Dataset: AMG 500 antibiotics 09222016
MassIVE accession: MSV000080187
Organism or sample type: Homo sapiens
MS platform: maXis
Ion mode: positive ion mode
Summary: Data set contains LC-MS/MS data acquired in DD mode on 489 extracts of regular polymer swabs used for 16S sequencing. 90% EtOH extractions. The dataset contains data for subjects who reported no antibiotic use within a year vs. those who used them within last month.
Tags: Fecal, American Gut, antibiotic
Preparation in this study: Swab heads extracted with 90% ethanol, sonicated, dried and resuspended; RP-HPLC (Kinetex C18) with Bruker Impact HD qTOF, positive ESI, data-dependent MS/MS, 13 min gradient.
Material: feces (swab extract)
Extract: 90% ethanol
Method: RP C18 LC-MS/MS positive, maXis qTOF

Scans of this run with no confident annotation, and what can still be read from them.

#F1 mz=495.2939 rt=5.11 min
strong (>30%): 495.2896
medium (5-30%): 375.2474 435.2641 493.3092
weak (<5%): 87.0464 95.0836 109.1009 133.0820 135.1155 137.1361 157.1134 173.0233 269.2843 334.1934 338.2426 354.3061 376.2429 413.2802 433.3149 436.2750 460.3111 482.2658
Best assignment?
Tentative composition C25H44NaO8+. This scan alone may not settle the call.

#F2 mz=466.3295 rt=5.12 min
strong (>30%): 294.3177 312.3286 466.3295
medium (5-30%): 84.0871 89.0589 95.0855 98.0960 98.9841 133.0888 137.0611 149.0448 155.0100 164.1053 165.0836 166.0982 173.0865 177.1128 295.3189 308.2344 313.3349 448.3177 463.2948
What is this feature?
The ion is C23H49NO6P+.

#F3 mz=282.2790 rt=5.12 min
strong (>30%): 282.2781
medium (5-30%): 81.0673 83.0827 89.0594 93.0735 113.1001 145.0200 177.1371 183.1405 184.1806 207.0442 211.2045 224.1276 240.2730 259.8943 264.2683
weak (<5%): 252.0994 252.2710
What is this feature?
Likely formula C18H35NO ([M+H]+, ion C18H36NO+).

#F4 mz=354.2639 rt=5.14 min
strong (>30%): 136.1123 [C9H14N+] 155.1058 [C9H15O2+ loss of C11H21NO2] 200.1287 [C10H18NO3+ loss of C10H18O]
medium (5-30%): 83.0851 [C6H11+] 93.0694 [C7H9+] 109.1007 [C8H13+] 119.0873 121.1024 133.0800 134.0952 [C9H12N+] 137.0987 149.1299 164.1035 182.1129 201.1105 201.1279 207.0361 294.2860 307.3000 334.2815 352.2158 352.2560
What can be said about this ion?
Likely formula C20H35NO4 ([M+H]+, ion C20H36NO4+). Confidence 0.83.

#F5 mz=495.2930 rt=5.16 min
strong (>30%): 495.2921 [C25H44NaO8+ precursor]
medium (5-30%): 117.0898 [C6H13O2+] 435.2707 [C23H40NaO6+ loss of C2H4O2] 493.3129
weak (<5%): 95.0849 [C7H11+] 99.0799 [C6H11O+] 103.0376 103.0753 [C5H11O2+] 108.0858 109.1023 121.0996 137.1336 183.2092 184.0739 204.1509 [C14H20O+•] 212.9937 233.1738 [C12H25O4+] 255.2283 271.2597 315.2318 375.2485 [C21H36NaO4+ loss of C4H8O4] 376.2553
What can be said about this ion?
Tentative composition C25H44NaO8+. Confidence 0.80.

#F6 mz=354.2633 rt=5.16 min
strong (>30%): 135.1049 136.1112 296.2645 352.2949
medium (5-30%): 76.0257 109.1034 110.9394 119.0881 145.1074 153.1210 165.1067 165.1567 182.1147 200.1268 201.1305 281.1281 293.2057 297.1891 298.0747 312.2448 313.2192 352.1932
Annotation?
The ion is C20H36NO4+. Some main peaks are unassigned, so the spectrum may be mixed.

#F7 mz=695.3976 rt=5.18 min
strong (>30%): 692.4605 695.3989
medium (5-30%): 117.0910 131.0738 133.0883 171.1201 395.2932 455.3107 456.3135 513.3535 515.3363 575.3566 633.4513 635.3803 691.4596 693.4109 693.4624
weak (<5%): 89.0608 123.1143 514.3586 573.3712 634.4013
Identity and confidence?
By mass alone: 117.0910 C6H13O2+.

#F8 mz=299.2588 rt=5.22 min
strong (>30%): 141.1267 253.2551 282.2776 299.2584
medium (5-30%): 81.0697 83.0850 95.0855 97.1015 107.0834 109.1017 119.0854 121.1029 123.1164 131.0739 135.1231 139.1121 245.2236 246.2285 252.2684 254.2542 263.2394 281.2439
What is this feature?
The ion is C18H35O3+. This scan alone may not settle the call.

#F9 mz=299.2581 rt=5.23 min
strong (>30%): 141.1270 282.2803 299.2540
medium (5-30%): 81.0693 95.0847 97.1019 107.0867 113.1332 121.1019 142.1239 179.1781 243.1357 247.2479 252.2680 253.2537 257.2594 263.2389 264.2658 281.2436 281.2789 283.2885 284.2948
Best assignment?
The ion is C18H35O3+.

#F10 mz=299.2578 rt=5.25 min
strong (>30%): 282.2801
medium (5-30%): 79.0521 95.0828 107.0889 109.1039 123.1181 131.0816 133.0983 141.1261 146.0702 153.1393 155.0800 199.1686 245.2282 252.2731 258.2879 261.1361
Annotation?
The ion is C18H35O3+. This scan alone may not settle the call. Some main peaks are unassigned, so the spectrum may be mixed.

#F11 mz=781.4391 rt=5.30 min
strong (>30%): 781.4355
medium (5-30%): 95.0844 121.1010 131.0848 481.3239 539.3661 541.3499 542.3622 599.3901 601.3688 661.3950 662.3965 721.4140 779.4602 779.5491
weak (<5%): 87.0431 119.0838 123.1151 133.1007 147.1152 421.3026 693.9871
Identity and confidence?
Neutral losses: C2H4O2 to 721.4140. By mass alone: 133.1007 C10H13+, 131.0848 C10H11+, 121.1010 C9H13+, 95.0844 C7H11+, 87.0431 C4H7O2+.

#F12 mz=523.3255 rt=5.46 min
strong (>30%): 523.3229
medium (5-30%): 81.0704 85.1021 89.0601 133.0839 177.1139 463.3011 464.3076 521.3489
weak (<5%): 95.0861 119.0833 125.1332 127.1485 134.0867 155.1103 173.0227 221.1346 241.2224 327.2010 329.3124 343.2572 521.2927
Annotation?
By mass alone: 127.1485 C9H19+, 95.0861 C7H11+, 89.0601 C4H9O2+, 81.0704 C6H9+.

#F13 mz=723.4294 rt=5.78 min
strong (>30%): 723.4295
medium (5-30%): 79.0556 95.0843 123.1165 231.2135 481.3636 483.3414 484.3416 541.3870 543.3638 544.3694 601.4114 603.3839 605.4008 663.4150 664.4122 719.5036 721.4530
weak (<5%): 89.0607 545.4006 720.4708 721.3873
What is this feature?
Tentative composition C39H63O12+. This scan alone may not settle the call.

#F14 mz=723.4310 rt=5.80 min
strong (>30%): 723.4283 [C39H63O12+ precursor]
medium (5-30%): 79.0539 [C6H7+] 81.0711 89.0612 121.1015 [C9H13+] 172.1239 [C13H16+•] 189.1653 481.3639 [C32H49O3+] 483.3442 [C31H47O4+] 543.3666 [C33H51O6+ loss of C6H12O6] 544.3682 603.3845 [C35H55O8+ loss of C4H8O4] 604.3878 663.4017 721.4487
weak (<5%): 109.1004 [C8H13+] 173.1387 213.1666 423.3143 462.3699 [C29H50O4+•] 541.3866 [C34H53O5+ loss of C5H10O7] 720.5319
Best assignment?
Tentative composition C39H63O12+. Confidence 0.81.

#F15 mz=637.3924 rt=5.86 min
strong (>30%): 637.3905 [C33H58NaO10+ precursor]
medium (5-30%): 109.1021 175.1320 [C9H19O3+] 309.2784 [C20H37O2+] 457.3275 [C27H46NaO4+ loss of C6H12O6] 458.3349 [C27H47NaO4+•] 577.3707 [C31H54NaO8+ loss of C2H4O2] 635.4126
weak (<5%): 81.0681 85.1003 [C6H13+] 91.0546 [C7H7+] 93.0691 [C7H9+] 99.0811 [C6H11O+] 108.0875 121.1032 146.0960 157.1203 310.2770 397.3127 515.3753 517.3477 [C29H50NaO6+ loss of C4H8O4] 575.3929 [C32H56NaO7+ loss of CH2O3]
What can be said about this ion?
Tentative composition C33H58NaO10+. Confidence 0.59.

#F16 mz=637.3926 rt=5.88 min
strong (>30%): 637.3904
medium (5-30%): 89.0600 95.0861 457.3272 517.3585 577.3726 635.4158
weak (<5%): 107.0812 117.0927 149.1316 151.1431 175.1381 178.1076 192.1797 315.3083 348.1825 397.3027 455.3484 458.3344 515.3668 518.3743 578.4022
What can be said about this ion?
Neutral losses: C2H4O2 to 577.3726, C6H12O6 to 457.3272. By mass alone: 149.1316 C11H17+, 107.0812 C3H11N2O2+, 95.0861 C7H11+, 89.0600 C4H9O2+.

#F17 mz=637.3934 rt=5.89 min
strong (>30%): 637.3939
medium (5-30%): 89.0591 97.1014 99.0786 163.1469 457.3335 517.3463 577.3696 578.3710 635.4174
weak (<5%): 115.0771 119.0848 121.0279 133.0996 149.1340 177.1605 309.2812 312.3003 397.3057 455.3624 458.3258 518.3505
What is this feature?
Neutral losses: C2H4O2 to 577.3696. By mass alone: 163.1469 C12H19+, 119.0848 C9H11+, 97.1014 C7H13+, 89.0591 C4H9O2+.

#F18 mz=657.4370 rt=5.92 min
strong (>30%): 163.1116 [C11H15O+] 219.1754 267.1234 [C14H19O5+] 323.1855 [C18H27O5+] 433.1860 [C23H29O8+] 489.2476 [C27H37O8+ loss of C12H24]
medium (5-30%): 107.0481 [C7H7O+] 147.0814 149.0602 [C9H9O2+] 161.0799 [C7H13O4+] 164.1152 203.1439 220.1758 268.1245 324.1886 415.1735 [C23H27O7+] 434.1900 471.2345 [C27H35O7+ loss of C12H26O] 472.2432 490.2514 527.3022 545.3132
Annotation?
[M+H]+ of C39H60O8; best candidate, uncertain: CC(C)(C)c1cc(CCC(=O)OCC(CO)(CO)COC(=O)CCc2cc(C(C)(C)C)c(O)c(C(C)(C)C)c2)cc(C(C)(C)C)c1O. Class: Benzene and substituted derivatives. Confidence 0.62.
Ranked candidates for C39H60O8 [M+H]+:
  CC(C)(C)c1cc(CCC(=O)OCC(CO)(CO)COC(=O)CCc2cc(C(C)(C)C)c(O)c(C(C)(C)C)c2)cc(C(C)(C)C)c1O: 0.62
  CC(C)(C)c1cc(CCC(=O)OCC(C)(COC(=O)CCc2cc(C(C)(C)C)c(O)c(C(C)(C)C)c2)C(O)O)cc(C(C)(C)C)c1O: 0.07
  not listed: 0.31

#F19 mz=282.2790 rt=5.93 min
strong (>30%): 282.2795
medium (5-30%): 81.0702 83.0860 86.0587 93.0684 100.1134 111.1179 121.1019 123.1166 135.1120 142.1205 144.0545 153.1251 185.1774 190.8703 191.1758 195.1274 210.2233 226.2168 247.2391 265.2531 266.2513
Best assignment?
Likely formula C18H35NO ([M+H]+, ion C18H36NO+).

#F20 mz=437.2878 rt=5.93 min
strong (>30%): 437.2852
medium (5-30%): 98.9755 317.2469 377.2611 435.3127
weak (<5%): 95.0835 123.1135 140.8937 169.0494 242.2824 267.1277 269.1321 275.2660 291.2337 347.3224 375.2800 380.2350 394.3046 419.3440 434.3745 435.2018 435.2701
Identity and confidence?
Tentative composition C23H42NaO6+. This scan alone may not settle the call.

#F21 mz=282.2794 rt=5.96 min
strong (>30%): 282.2800 [C18H36NO+ precursor]
medium (5-30%): 81.0702 [C6H9+] 83.0853 [C6H11+ loss of C12H25NO] 97.1013 [C7H13+ loss of C11H23NO] 100.0749 [C5H10NO+ loss of C13H26] 109.1005 [C8H13+ loss of C10H23NO] 111.1158 [C8H15+ loss of C10H21NO] 114.0904 [C6H12NO+ loss of C12H24] 121.1016 [C9H13+ loss of C9H23NO] 125.0963 [C8H13O+ loss of C10H23N] 128.1062 [C7H14NO+ loss of C11H22] 142.1219 [C8H16NO+ loss of C10H20] 163.1477 212.2006 [C13H26NO+ loss of C5H10] 247.2414 [C18H31+ loss of H2O + NH3] 265.2527 [C18H33O+ loss of NH3]
weak (<5%): 95.0844 [C7H11+ loss of C11H25NO] 97.0651 [C6H9O+ loss of C12H27N] 111.0798 [C7H11O+ loss of C11H25N] 135.1169 [C10H15+ loss of C8H21NO] 170.1537 [C10H20NO+ loss of C8H16] 248.2451
Annotation?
A weak lead: FA 18:1 amide, C18H35NO, [M+H]+. Confidence 0.51.

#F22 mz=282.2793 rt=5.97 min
strong (>30%): 282.2796 [C18H36NO+ precursor]
medium (5-30%): 83.0854 [C6H11+ loss of C12H25NO] 97.0664 97.1000 [C7H13+ loss of C11H23NO] 111.1170 [C8H15+ loss of C10H21NO] 114.0897 128.1066 [C7H14NO+ loss of C11H22] 142.1241 156.1403 247.2413 [C18H31+ loss of H2O + NH3] 265.2531 [C18H33O+ loss of NH3]
weak (<5%): 81.0696 [C6H9+] 85.1013 [C6H13+ loss of C12H23NO] 95.0854 [C7H11+ loss of C11H25NO] 100.0756 [C5H10NO+ loss of C13H26] 109.0999 123.1176 135.1183 163.1483 170.1557 184.1674 198.1845 [C12H24NO+ loss of C6H12]
Which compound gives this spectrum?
Likely formula C18H35NO ([M+H]+, ion C18H36NO+). Confidence 0.79.
